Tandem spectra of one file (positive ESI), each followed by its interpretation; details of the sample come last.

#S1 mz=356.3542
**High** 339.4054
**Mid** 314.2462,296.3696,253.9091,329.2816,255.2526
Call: Best ion formula, uncertain: C22H46NO2+. Some main peaks are unassigned, so the spectrum may be mixed. RT = 28.0 min

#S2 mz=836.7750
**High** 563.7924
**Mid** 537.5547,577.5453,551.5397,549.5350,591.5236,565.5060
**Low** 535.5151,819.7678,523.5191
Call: Best ion formula, uncertain: C52H102NO6+. A better scan would help confirm this. Some main peaks are unassigned, so the spectrum may be mixed. RT = 28.1 min

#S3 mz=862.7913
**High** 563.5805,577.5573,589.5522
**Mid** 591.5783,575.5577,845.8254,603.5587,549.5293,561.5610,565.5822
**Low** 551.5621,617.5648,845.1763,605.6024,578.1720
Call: Best ion formula, uncertain: C54H104NO6+. RT = 28.1 min.
Peaks:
  563.5805: C38H75O2+
  577.5573: C38H73O3+
  603.5587: C36H75O6+

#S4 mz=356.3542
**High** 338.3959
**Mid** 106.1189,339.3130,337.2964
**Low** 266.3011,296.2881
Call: Best ion formula, uncertain: C22H46NO2+. Some main peaks are unassigned, so the spectrum may be mixed. RT = 28.2 min

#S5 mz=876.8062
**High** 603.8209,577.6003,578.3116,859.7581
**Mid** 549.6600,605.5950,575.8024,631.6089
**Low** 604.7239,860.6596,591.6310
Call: Best ion formula, uncertain: C55H106NO6+. A better scan would help confirm this. Some main peaks are unassigned, so the spectrum may be mixed. RT = 28.2 min

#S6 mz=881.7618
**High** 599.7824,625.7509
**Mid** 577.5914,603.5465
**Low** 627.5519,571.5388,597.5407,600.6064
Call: Composition C55H102NaO6+; not identified further. A better scan would help confirm this. RT = 28.2 min

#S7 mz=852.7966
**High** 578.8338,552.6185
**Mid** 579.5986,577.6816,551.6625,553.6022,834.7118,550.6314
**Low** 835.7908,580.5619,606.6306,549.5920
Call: Best ion formula, uncertain: C53H104NO6+. What was isolated is the M+2 isotope of that ion. RT = 28.3 min

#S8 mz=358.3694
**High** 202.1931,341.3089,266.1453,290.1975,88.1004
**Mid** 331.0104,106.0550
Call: Best ion formula, uncertain: C22H48NO2+. RT = 28.3 min

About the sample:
Organism or sample type: Homo sapiens
MS platform: LTQ Orbitrap Velos
Study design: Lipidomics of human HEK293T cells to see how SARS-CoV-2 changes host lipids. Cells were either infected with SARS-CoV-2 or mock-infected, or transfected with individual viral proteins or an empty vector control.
Run details: treatment: viral protein orf7b plasmid; strain: HEK293T; time: 48 h; material: cells
Data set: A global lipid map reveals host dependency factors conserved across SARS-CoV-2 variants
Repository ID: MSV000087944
